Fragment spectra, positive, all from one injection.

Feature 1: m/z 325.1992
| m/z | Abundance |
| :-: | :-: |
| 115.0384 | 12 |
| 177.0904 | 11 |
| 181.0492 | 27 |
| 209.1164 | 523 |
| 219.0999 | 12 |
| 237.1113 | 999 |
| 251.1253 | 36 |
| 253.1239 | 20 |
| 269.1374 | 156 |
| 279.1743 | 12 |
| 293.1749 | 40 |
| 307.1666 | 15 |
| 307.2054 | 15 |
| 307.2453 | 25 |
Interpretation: Likely formula C18H28O5 ([M+H]+, ion C18H29O5+). A better scan would help confirm this. Eluted at 1045 s.
Peak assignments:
269.1374 C14H21O5+
237.1113 C13H17O4+
209.1164 C12H17O3+

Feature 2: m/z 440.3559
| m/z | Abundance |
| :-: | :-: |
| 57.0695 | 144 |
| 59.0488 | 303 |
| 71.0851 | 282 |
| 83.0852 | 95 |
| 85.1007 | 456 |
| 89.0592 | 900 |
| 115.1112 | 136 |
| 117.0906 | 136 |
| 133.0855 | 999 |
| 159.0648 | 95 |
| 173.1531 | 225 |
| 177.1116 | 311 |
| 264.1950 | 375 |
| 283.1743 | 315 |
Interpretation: Tentatively CCCCCCCCCCOCCOCCOCCOCCOCCOCCO or a related isomer (C22H46O7, [M+NH4]+). Likely class: Organooxygen compounds. Eluted at 1048 s.
Peak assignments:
283.1743 C12H27O7+
177.1116 C8H17O4+
173.1531 C10H21O2+
159.0648 C7H11O4+
133.0855 C6H13O3+
117.0906 C6H13O2+
115.1112 C7H15O+
89.0592 C4H9O2+
85.1007 C6H13+
83.0852 C6H11+
71.0851 C5H11+
59.0488 C3H7O+
57.0695 C4H9+
Ranked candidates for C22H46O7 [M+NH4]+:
CCCCCCCCCCOCCOCCOCCOCCOCCOCCO 0.60
CC(C)CCCCCCCOCCOCCOCCOCCOCCOCCO 0.06
something else 0.34

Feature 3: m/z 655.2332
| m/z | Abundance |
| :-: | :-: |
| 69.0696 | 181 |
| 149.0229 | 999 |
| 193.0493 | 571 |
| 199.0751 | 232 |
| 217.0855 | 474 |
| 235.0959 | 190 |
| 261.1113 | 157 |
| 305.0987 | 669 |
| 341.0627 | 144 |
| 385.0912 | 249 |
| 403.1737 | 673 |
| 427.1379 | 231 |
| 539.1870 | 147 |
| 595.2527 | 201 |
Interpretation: Best ion formula, uncertain: C32H40NaO13+. This ion alone may not settle the call. Eluted at 1054 s.
Peak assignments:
539.1870 C27H32NaO10+
427.1379 C23H23O8+
403.1737 C22H27O7+
385.0912 C20H17O8+
341.0627 C16H14NaO7+
305.0987 C14H18NaO6+
261.1113 C15H17O4+
235.0959 C13H15O4+
217.0855 C13H13O3+
199.0751 C13H11O2+
193.0493 C10H9O4+
149.0229 C8H5O3+
69.0696 C5H9+

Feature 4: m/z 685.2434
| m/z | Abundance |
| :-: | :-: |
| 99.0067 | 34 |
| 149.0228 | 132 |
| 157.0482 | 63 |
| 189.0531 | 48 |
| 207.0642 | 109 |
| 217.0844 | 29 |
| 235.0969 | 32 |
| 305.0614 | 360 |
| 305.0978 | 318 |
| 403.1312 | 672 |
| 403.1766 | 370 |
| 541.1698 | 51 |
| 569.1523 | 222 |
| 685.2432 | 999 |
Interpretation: Likely formula C33H42O14 ([M+Na]+, ion C33H42NaO14+). Eluted at 1054 s.

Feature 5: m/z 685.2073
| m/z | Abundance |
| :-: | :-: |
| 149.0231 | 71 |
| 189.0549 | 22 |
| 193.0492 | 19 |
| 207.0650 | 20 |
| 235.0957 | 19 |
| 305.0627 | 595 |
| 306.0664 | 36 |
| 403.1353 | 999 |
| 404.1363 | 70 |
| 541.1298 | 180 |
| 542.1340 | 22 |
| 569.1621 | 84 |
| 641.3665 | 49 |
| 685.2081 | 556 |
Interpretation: Best ion formula, uncertain: C32H38NaO15+. Eluted at 1066 s.
Peak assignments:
685.2081 precursor
541.1298 C25H26NaO12+
403.1353 C19H24NaO8+
305.0627 C13H14NaO7+
149.0231 C8H5O3+

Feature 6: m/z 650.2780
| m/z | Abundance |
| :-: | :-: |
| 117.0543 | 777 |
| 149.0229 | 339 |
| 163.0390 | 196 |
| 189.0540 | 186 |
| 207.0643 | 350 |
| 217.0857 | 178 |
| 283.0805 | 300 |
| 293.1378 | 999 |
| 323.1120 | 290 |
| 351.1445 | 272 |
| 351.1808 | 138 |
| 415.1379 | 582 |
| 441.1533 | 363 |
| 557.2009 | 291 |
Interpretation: Best ion formula, uncertain: C32H44NO13+. Eluted at 1069 s.
Peak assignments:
557.2009 C29H33O11+
441.1533 C24H25O8+
415.1379 C22H23O8+
351.1445 C21H21NO4+•
323.1120 C16H19O7+
293.1378 C16H21O5+
283.0805 C13H15O7+
217.0857 C13H13O3+
207.0643 C11H11O4+
189.0540 C11H9O3+
163.0390 C9H7O3+
149.0229 C8H5O3+
117.0543 C5H9O3+

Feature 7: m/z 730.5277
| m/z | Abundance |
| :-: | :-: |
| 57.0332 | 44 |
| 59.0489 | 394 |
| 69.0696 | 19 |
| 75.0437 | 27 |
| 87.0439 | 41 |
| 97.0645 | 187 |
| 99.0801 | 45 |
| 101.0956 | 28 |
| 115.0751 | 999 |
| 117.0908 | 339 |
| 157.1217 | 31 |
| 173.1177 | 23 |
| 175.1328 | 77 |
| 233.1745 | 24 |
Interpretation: Likely formula C36H72O13 ([M+NH4]+, ion C36H76NO13+). Likely class: Organooxygen compounds. Eluted at 1073 s.
Peak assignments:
175.1328 C9H19O3+
117.0908 C6H13O2+
115.0751 C6H11O2+
99.0801 C6H11O+
97.0645 C6H9O+
87.0439 C4H7O2+
59.0489 C3H7O+
57.0332 C3H5O+
Ranked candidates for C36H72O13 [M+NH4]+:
CC(O)COC(C)COC(C)COC(C)COC(C)COC(C)COC(C)COC(C)COC(C)COC(C)COC(C)COCC1CO1 (in silico) 0.14
something else 0.86

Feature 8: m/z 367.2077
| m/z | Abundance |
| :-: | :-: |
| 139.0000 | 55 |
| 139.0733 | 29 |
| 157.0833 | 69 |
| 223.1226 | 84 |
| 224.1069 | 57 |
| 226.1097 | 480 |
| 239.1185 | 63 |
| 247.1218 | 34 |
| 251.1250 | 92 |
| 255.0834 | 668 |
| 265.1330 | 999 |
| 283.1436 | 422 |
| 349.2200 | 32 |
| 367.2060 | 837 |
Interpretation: Best ion formula, uncertain: C18H32NaO6+. Much of the strong signal is not assigned to this ion. Eluted at 1078 s.

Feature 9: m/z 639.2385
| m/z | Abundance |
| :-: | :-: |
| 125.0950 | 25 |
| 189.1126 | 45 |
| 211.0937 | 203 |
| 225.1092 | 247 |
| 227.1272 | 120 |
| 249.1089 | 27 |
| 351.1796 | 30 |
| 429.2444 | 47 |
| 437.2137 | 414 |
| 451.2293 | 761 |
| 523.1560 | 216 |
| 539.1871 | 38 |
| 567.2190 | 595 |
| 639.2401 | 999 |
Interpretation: Best ion formula, uncertain: C32H40NaO12+. Eluted at 1083 s.
Peak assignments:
639.2401 precursor
567.2190 C29H36NaO10+
539.1871 C27H32NaO10+
523.1560 C26H28NaO10+
437.2137 C21H34NaO8+
227.1272 C12H19O4+
225.1092 C10H18NaO4+
211.0937 C9H16NaO4+

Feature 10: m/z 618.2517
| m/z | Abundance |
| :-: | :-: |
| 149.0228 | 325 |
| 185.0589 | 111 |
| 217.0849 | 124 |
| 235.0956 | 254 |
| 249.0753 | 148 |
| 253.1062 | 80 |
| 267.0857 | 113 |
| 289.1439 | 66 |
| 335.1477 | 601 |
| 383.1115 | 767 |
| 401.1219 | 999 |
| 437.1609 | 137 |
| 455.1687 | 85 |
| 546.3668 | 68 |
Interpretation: Likely formula C31H36O12 ([M+NH4]+, ion C31H40NO12+). Eluted at 1086 s.
Peak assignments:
455.1687 C25H27O8+
437.1609 C28H23NO4+•
401.1219 C21H21O8+
383.1115 C21H19O7+
335.1477 C18H23O6+
267.0857 C13H15O6+
253.1062 C13H17O5+
249.0753 C13H13O5+
235.0956 C13H15O4+
217.0849 C13H13O3+
185.0589 C12H9O2+
149.0228 C8H5O3+

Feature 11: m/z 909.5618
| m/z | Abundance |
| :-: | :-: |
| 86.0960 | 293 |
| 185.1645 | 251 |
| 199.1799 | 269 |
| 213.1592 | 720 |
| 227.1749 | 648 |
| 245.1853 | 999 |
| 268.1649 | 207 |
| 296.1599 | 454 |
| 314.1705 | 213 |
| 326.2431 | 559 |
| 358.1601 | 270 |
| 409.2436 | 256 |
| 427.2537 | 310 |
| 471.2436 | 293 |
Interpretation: Fragments with one fitting formula: 86.0960 C5H12N+. Commonly read as 86.0960 (leucine or isoleucine immonium), though other structures fit. Eluted at 1088 s.

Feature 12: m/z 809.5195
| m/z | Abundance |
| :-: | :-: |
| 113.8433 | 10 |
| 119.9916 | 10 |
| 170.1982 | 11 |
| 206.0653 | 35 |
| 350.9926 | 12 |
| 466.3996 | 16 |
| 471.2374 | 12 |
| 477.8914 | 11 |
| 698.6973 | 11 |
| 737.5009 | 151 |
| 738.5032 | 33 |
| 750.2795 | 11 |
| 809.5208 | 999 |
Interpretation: Likely formula C39H78O15 ([M+Na]+, ion C39H78NaO15+). This ion alone may not settle the call. Eluted at 1089 s.

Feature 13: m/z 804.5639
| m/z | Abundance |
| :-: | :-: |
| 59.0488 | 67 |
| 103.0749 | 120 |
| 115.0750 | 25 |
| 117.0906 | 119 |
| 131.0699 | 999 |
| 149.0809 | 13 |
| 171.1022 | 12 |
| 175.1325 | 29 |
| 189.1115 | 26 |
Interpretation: Likely formula C39H78O15 ([M+NH4]+, ion C39H82NO15+). Eluted at 1091 s.
Peak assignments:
131.0699 C6H11O3+
117.0906 C6H13O2+
103.0749 C5H11O2+
59.0488 C3H7O+
Ranked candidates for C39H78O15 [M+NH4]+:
CC(O)COC(C)COC(C)COC(C)COC(C)COC(C)COC(C)COC(C)COC(C)COC(C)COC(C)COC(C)COC(C)C(=O)O (in silico) 0.07
CC(O)COC(C)COC(C)COC(C)COC(C)COC(C)COC(C)COC(C)COC(C)COC(C)COC(C)COC(C)COCCC(=O)O 0.06
something else 0.87

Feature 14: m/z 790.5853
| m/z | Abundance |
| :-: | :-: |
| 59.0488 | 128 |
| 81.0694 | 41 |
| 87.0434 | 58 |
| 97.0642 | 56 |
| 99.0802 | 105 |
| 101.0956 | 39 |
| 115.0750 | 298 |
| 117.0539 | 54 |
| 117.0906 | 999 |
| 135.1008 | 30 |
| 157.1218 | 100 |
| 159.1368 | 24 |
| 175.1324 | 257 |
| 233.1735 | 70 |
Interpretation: [M+NH4]+ of C39H80O14, probably CC(O)COC(C)COC(C)COC(C)COC(C)COC(C)COC(C)COC(C)COC(C)COC(C)COC(C)COC(C)COC(C)CO. Likely class: Organooxygen compounds. Eluted at 1097 s.
Peak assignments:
233.1735 C12H25O4+
175.1324 C9H19O3+
157.1218 C9H17O2+
117.0906 C6H13O2+
117.0539 C5H9O3+
115.0750 C6H11O2+
99.0802 C6H11O+
97.0642 C6H9O+
87.0434 C4H7O2+
81.0694 C6H9+
59.0488 C3H7O+
Ranked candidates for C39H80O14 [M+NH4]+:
CC(O)COC(C)COC(C)COC(C)COC(C)COC(C)COC(C)COC(C)COC(C)COC(C)COC(C)COC(C)COC(C)CO 0.74
something else 0.26

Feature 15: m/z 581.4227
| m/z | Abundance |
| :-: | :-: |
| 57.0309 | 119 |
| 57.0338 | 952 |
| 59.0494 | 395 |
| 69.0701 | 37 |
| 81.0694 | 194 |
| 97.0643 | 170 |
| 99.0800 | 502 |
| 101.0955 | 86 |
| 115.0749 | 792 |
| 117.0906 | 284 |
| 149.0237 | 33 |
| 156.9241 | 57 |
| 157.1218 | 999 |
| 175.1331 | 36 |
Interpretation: Likely formula C30H60O10 ([M+H]+, ion C30H61O10+). Likely class: Organooxygen compounds. Eluted at 1099 s.
Peak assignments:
157.1218 C9H17O2+
117.0906 C6H13O2+
115.0749 C6H11O2+
101.0955 C6H13O+
99.0800 C6H11O+
97.0643 C6H9O+
81.0694 C6H9+
59.0494 C3H7O+
57.0338 C3H5O+
Ranked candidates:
C=CCOCC(C)OCC(C)OCC(C)OCC(C)OCC(C)OCC(C)OCC(C)OCC(C)OCC(C)O as [M+H]+ (in silico) 0.05
C=CCOCC(C)OCC(C)OCC(C)OCC(C)O as [2M+H]+ 0.05
C=CCOC(C)COC(C)COC(C)COC(C)COC(C)COC(C)COC(C)COC(C)COC(C)CO as [M+H]+ (in silico) 0.04
something else 0.86

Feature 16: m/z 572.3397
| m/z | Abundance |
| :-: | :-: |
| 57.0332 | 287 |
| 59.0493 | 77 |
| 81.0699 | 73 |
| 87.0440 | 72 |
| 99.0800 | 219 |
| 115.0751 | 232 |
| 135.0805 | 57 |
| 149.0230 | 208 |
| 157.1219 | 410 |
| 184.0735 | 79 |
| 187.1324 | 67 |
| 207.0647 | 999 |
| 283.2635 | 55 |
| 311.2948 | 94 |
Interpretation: Fragments with one fitting formula: 157.1219 C9H17O2+, 135.0805 C9H11O+, 115.0751 C6H11O2+, 99.0800 C6H11O+, 87.0440 C4H7O2+, 81.0699 C6H9+, 59.0493 C3H7O+, 57.0332 C3H5O+. Eluted at 1104 s.

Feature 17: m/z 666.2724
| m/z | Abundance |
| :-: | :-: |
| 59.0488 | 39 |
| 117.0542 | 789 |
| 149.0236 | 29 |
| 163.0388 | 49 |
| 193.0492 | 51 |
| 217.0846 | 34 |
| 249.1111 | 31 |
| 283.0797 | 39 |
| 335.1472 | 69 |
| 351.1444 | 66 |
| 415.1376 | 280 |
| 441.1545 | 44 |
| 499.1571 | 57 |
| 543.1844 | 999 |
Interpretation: Likely formula C32H40O14 ([M+NH4]+, ion C32H44NO14+). Eluted at 1106 s.
Peak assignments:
441.1545 C24H25O8+
415.1376 C22H23O8+
335.1472 C18H23O6+
193.0492 C10H9O4+
163.0388 C9H7O3+
117.0542 C5H9O3+

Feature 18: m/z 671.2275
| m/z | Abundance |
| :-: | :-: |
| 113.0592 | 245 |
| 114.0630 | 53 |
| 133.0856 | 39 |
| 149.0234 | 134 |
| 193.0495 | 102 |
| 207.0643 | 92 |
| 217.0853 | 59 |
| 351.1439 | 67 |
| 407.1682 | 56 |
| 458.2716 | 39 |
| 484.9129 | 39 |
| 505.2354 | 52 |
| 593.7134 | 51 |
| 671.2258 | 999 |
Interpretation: Best ion formula, uncertain: C32H40NaO14+. Eluted at 1106 s.
Peak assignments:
671.2258 precursor
407.1682 C21H27O8+
351.1439 C18H23O7+
217.0853 C13H13O3+
207.0643 C11H11O4+
193.0495 C10H9O4+
149.0234 C8H5O3+
133.0856 C6H13O3+
113.0592 C6H9O2+

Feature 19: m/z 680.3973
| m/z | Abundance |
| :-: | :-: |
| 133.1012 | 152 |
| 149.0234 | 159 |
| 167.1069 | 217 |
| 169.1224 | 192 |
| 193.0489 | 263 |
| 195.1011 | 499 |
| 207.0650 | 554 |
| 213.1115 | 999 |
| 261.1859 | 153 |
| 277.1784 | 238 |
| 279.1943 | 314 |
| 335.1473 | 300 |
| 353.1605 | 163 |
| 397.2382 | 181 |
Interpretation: Likely formula C36H54O11 ([M+NH4]+, ion C36H58NO11+). Eluted at 1107 s.
Peak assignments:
353.1605 C21H23NO4+•
335.1473 C18H23O6+
279.1943 C17H27O3+
277.1784 C17H25O3+
213.1115 C11H17O4+
207.0650 C11H11O4+
195.1011 C11H15O3+
193.0489 C10H9O4+
169.1224 C10H17O2+
167.1069 C10H15O2+
149.0234 C8H5O3+
133.1012 C10H13+

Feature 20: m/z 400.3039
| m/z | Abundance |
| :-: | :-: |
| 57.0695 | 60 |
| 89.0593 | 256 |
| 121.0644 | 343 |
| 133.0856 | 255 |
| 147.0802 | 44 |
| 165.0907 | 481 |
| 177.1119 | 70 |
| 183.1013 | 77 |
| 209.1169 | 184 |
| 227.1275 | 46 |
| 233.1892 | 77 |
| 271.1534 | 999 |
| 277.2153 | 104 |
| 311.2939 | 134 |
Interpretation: [M+NH4]+ of C22H38O5, probably Triton X-45(n=4), CC(C)(C)CC(C)(C)c1ccc(OCCOCCOCCOCCO)cc1. Eluted at 1109 s.
Peak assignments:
311.2939 C20H39O2+
271.1534 C14H23O5+
227.1275 C12H19O4+
209.1169 C12H17O3+
183.1013 C10H15O3+
165.0907 C10H13O2+
147.0802 C10H11O+
121.0644 C8H9O+
57.0695 C4H9+
Ranked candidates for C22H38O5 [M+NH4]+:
Triton X-45(n=4), CC(C)(C)CC(C)(C)c1ccc(OCCOCCOCCOCCO)cc1 0.73
CCCCCC(C)(C)c1ccc(OCCOCCOCCOCCO)cc1 0.04
something else 0.23

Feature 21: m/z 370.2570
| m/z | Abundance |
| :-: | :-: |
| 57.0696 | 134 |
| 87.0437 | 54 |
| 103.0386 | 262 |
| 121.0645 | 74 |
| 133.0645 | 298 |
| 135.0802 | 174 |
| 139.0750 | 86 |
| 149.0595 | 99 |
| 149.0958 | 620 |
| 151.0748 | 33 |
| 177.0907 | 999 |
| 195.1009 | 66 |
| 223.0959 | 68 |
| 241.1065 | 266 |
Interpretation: Likely formula C20H32O5 ([M+NH4]+, ion C20H36NO5+). Eluted at 1110 s.
Peak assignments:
241.1065 C12H17O5+
195.1009 C11H15O3+
177.0907 C11H13O2+
149.0958 C10H13O+
149.0595 C9H9O2+
139.0750 C8H11O2+
135.0802 C9H11O+
133.0645 C9H9O+
121.0645 C8H9O+
103.0386 C4H7O3+
87.0437 C4H7O2+
57.0696 C4H9+
Ranked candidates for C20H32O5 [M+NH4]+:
CC(C)(C)CC(C)(C)c1ccc(OCCOCCOCC(=O)O)cc1 (in silico) 0.13
CCCCCC(C)(C)c1ccc(OCCOCCOCC(=O)O)cc1 0.10
2-[2-[2-(4-octylphenoxy)ethoxy]ethoxy]acetic acid, CCCCCCCCc1ccc(OCCOCCOCC(=O)O)cc1 0.03
something else 0.74

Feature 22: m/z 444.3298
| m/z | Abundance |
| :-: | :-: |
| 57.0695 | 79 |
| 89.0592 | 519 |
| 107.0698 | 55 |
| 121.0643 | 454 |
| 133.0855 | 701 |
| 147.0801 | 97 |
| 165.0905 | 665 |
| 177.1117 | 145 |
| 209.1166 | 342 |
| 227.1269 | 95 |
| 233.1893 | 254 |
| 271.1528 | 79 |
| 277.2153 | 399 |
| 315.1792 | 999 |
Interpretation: [M+NH4]+ of C24H42O6, probably CC(C)(C)CC(C)(C)c1ccc(OCCOCCOCCOCCOCCO)cc1. Likely class: Benzene and substituted derivatives. Eluted at 1111 s.
Peak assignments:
315.1792 C16H27O6+
271.1528 C14H23O5+
233.1893 C16H25O+
227.1269 C12H19O4+
209.1166 C12H17O3+
165.0905 C10H13O2+
147.0801 C10H11O+
121.0643 C8H9O+
107.0698 C4H11O3+
57.0695 C4H9+
Ranked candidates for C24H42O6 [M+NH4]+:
CC(C)(C)CC(C)(C)c1ccc(OCCOCCOCCOCCOCCO)cc1 0.77
something else 0.23

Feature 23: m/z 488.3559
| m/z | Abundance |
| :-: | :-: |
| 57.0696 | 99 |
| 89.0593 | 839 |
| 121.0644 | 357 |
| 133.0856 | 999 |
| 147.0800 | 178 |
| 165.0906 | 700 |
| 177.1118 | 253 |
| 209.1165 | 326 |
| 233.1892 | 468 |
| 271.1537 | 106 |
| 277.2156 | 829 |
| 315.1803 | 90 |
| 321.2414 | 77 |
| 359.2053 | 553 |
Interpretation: [M+NH4]+ of C26H46O7, probably CC(C)(C)CC(C)(C)c1ccc(OCCOCCOCCOCCOCCOCCO)cc1. Likely class: Benzene and substituted derivatives. Eluted at 1112 s.
Peak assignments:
359.2053 C18H31O7+
315.1803 C16H27O6+
271.1537 C14H23O5+
233.1892 C16H25O+
209.1165 C12H17O3+
165.0906 C10H13O2+
147.0800 C10H11O+
121.0644 C8H9O+
57.0696 C4H9+
Ranked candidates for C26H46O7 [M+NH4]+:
CC(C)(C)CC(C)(C)c1ccc(OCCOCCOCCOCCOCCOCCO)cc1 0.71
something else 0.29

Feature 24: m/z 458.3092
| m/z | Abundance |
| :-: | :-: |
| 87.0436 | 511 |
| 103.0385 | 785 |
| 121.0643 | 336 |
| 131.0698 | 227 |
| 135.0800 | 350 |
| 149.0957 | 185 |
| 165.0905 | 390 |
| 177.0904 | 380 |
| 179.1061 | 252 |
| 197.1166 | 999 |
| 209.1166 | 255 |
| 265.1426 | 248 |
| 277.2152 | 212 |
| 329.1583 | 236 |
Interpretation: Likely formula C24H40O7 ([M+NH4]+, ion C24H44NO7+). Eluted at 1113 s.
Peak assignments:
329.1583 C16H25O7+
277.2152 C18H29O2+
209.1166 C12H17O3+
197.1166 C11H17O3+
179.1061 C11H15O2+
177.0904 C11H13O2+
165.0905 C10H13O2+
149.0957 C10H13O+
135.0800 C9H11O+
131.0698 C6H11O3+
121.0643 C8H9O+
103.0385 C4H7O3+
87.0436 C4H7O2+
Ranked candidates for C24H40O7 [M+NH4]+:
CC(C)(C)CC(C)(C)c1ccc(OCCOCCOCCOCCOCC(=O)O)cc1 (in silico) 0.12
CCCCCC(C)(C)c1ccc(OCCOCCOCCOCCOCC(=O)O)cc1 0.10
something else 0.78

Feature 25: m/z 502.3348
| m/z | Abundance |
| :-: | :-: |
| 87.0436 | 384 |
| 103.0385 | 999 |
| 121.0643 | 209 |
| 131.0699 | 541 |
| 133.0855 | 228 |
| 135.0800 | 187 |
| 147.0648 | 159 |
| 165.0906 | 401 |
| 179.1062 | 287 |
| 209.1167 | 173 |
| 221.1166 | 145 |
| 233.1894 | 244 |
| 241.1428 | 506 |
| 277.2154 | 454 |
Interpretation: Tentatively CC(C)(C)CC(C)(C)c1ccc(OCCOCCOCCOCCOCCOCC(=O)O)cc1 (C26H44O8, [M+NH4]+). Eluted at 1114 s.
Peak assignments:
277.2154 C18H29O2+
241.1428 C13H21O4+
233.1894 C16H25O+
221.1166 C13H17O3+
209.1167 C12H17O3+
179.1062 C11H15O2+
165.0906 C10H13O2+
147.0648 C6H11O4+
135.0800 C9H11O+
133.0855 C6H13O3+
131.0699 C6H11O3+
121.0643 C8H9O+
103.0385 C4H7O3+
87.0436 C4H7O2+
Ranked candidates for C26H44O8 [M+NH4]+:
CC(C)(C)CC(C)(C)c1ccc(OCCOCCOCCOCCOCCOCC(=O)O)cc1 0.59
CCCCCCCCc1ccc(OCCOCCOCCOCCOCCOCC(=O)O)cc1 0.12
CCCCCC(C)(C)c1ccc(OCCOCCOCCOCCOCCOCC(=O)O)cc1 0.03
something else 0.26

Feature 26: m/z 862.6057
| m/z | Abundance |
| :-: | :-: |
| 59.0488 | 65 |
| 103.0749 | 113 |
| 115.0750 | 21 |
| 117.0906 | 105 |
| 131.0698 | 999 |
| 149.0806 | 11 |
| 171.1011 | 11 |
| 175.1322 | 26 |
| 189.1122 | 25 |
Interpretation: Best ion formula, uncertain: C42H88NO16+. Eluted at 1115 s.
Peak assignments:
131.0698 C6H11O3+
117.0906 C6H13O2+
103.0749 C5H11O2+
59.0488 C3H7O+
Ranked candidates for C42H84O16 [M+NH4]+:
CC(O)COC(C)COC(C)COC(C)COC(C)COC(C)COC(C)COC(C)COC(C)COC(C)COC(C)COC(C)COC(C)COC(C)C(=O)O (in silico) 0.08
CC(O)COC(C)COC(C)COC(C)COC(C)COC(C)COC(C)COC(C)COC(C)COC(C)COC(C)COC(C)COC(C)COCCC(=O)O 0.05
something else 0.87

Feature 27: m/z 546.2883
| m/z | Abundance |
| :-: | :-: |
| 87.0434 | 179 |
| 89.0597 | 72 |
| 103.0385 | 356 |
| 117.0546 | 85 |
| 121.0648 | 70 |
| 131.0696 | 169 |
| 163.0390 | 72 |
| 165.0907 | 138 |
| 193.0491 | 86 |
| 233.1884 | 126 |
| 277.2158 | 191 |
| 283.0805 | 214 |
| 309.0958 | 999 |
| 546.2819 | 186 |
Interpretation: Best ion formula, uncertain: C26H44NO11+. The call may need more than this one scan. Eluted at 1121 s.
Peak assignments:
283.0805 C13H15O7+
277.2158 C18H29O2+
233.1884 C16H25O+
193.0491 C10H9O4+
165.0907 C10H13O2+
163.0390 C9H7O3+
131.0696 C6H11O3+
121.0648 C8H9O+
117.0546 C5H9O3+
103.0385 C4H7O3+
89.0597 C4H9O2+
87.0434 C4H7O2+

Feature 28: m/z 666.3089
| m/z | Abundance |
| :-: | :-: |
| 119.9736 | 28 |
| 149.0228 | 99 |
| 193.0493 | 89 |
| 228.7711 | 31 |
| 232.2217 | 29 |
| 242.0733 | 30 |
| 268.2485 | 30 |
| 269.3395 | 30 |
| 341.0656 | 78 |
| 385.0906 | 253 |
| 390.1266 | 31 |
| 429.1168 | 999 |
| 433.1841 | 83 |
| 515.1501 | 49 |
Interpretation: Best ion formula, uncertain: C33H48NO13+. This ion alone may not settle the call. Much of the strong signal is not assigned to this ion. Eluted at 1124 s.

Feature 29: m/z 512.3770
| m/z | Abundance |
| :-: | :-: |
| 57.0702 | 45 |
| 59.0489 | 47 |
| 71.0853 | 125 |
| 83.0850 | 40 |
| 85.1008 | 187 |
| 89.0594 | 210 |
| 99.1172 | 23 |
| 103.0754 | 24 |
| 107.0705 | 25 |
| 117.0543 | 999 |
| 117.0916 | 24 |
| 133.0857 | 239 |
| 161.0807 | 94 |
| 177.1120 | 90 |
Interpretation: Likely CCCCCCCCCCOCCOCCOCCOCCOCCOCCOCC(=O)OC or a close isomer (C25H50O9, [M+NH4]+). Likely class: Carboxylic acids and derivatives. Eluted at 1129 s.
Peak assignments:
177.1120 C8H17O4+
161.0807 C7H13O4+
133.0857 C6H13O3+
117.0543 C5H9O3+
89.0594 C4H9O2+
85.1008 C6H13+
83.0850 C6H11+
71.0853 C5H11+
59.0489 C3H7O+
57.0702 C4H9+
Ranked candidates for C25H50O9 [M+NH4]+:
CCCCCCCCCCOCCOCCOCCOCCOCCOCCOCC(=O)OC 0.73
something else 0.27

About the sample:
Source given for the study: environmental samples
Acquired on: LTQ Orbitrap Elite
Sample metadata: extract: solid phase extraction, PPL 200 mg; material: bulk seawater dissolved organic matter
Data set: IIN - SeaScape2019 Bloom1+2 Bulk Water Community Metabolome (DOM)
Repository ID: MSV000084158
